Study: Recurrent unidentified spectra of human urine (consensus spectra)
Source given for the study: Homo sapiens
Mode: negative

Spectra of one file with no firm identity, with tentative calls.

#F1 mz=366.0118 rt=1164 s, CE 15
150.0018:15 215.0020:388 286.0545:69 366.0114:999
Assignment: Tentative composition C15H12NO6S2-.
Annotated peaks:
- 366.0114 = C15H12NO6S2- precursor
- 286.0545 = C15H12NO3S- (SO3 lost)
- 215.0020 = C8H7O5S-
Candidates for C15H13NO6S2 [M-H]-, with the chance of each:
- CC(C)Sc1ccc2c3c(cccc13)C(=O)N(OS(=O)(=O)O)C2=O (0.15)
- CC(C)Sc1cc2c3c(cccc3c1)C(=O)N(OS(=O)(=O)O)C2=O (0.10)
- something else (0.75)

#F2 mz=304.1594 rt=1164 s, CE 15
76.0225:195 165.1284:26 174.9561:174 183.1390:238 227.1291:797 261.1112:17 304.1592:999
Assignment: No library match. Ranked ion formulas (unconfirmed): C14H26NO4S-, score 0.77. The first would be C14H27NO4S as [M-H]-. Assuming C14H26NO4S-: assigned ions: 227.1291 C12H19O4-, 183.1390 C11H19O2-, 76.0225 C2H6NS-.

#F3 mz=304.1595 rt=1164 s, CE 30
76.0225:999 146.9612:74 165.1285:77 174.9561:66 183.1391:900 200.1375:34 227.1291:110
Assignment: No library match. Ranked ion formulas (unconfirmed): C14H26NO4S-, score 0.77. The first would be C14H27NO4S as [M-H]-. Assuming C14H26NO4S-: fragments: 227.1291 C12H19O4-, 183.1391 C11H19O2-, 165.1285 C11H17O-, 76.0225 C2H6NS-.

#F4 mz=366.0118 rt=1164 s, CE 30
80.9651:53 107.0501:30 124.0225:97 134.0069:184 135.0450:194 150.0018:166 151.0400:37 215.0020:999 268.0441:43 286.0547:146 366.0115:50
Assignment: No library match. Ranked ion formulas (unconfirmed): C15H12NO6S2-, score 0.77. The first would be C15H13NO6S2 as [M-H]-. Assuming C15H12NO6S2-: assigned ions: 286.0547 C15H12NO3S-, 268.0441 C15H10NO2S-, 215.0020 C8H7O5S-, 150.0018 C7H4NOS-, 135.0450 C8H7O2-, 134.0069 C7H4NS-, 124.0225 C6H6NS-, 80.9651 HO3S-. Losses from the precursor: SO3 to 286.0547.

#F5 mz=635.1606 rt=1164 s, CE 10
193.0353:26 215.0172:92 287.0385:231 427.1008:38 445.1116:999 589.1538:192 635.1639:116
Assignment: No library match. Ranked ion formulas (unconfirmed): C24H31N2O18-, score 0.22. Losses from the precursor: CH2O2 to 589.1538.

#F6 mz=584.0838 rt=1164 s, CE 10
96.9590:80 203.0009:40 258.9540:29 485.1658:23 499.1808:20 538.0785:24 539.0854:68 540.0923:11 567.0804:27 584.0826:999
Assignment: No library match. No confident formula. Losses from the precursor: CO2 to 540.0923, CH2O2 to 538.0785.

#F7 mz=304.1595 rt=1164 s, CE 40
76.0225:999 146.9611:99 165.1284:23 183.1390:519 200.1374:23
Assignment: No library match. Ranked ion formulas (unconfirmed): C14H26NO4S-, score 0.63. The first would be C14H27NO4S as [M-H]-. Assuming C14H26NO4S-: main product ions: 183.1390 C11H19O2-, 76.0225 C2H6NS-.

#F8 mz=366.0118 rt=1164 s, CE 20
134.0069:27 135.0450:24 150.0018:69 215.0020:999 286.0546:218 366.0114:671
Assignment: Tentative composition C15H12NO6S2-.
Annotated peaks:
- 366.0114 = C15H12NO6S2- precursor
- 286.0546 = C15H12NO3S- (SO3 lost)
- 215.0020 = C8H7O5S-
- 150.0018 = C7H4NOS-
Candidates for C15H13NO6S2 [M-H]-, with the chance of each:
- CC(C)Sc1ccc2c3c(cccc13)C(=O)N(OS(=O)(=O)O)C2=O (0.15)
- CC(C)Sc1cc2c3c(cccc3c1)C(=O)N(OS(=O)(=O)O)C2=O (0.10)
- something else (0.75)

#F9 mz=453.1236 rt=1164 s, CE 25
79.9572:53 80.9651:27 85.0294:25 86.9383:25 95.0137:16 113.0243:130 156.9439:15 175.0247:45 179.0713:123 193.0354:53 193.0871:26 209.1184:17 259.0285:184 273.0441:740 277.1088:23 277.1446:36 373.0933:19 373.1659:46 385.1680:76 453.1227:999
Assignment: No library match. Ranked ion formulas (unconfirmed): C21H25O9S-, score 0.49. Low-mass fragments fit 113.0243 C5H5O3-.

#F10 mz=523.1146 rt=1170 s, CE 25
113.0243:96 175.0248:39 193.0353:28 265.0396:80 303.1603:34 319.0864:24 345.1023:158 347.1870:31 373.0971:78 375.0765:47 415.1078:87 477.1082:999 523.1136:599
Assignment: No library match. Ranked ion formulas (unconfirmed): C20H27O14S-, score 0.59. Assuming C20H27O14S-: fragments: 477.1082 C19H25O12S-, 113.0243 C5H5O3-. Losses from the precursor: CH2O2 to 477.1082.

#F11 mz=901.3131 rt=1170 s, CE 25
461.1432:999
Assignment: Tentative composition C42H54NaO20-. This ion alone may not settle the call.

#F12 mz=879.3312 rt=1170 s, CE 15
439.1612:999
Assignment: Tentative composition C42H55O20-. This scan alone may not settle the call.
Annotated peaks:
- 439.1612 = C21H27O10-

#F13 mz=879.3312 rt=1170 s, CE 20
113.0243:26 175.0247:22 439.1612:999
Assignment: Tentative composition C42H55O20-. This scan alone may not settle the call.
Annotated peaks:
- 439.1612 = C21H27O10-

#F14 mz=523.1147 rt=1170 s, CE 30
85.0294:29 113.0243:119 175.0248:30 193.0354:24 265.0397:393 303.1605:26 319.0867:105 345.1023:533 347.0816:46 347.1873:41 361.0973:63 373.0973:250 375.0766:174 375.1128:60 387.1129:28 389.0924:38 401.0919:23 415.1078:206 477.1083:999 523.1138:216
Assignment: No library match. Ranked ion formulas (unconfirmed): C20H27O14S-, score 0.60; C29H19N2O8-, score 0.09. Assuming C20H27O14S-: fragments: 477.1083 C19H25O12S-, 113.0243 C5H5O3-. Losses from the precursor: CH2O2 to 477.1083.

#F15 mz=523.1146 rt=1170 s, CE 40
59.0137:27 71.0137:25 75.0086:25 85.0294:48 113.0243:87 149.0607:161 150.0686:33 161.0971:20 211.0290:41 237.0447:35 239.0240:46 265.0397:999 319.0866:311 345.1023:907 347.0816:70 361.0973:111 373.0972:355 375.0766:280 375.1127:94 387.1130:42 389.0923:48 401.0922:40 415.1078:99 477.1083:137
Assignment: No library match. Ranked ion formulas (unconfirmed): C20H27O14S-, score 0.19. Losses from the precursor: CH2O2 to 477.1083. Low-mass fragments fit 113.0243 C5H5O3-.
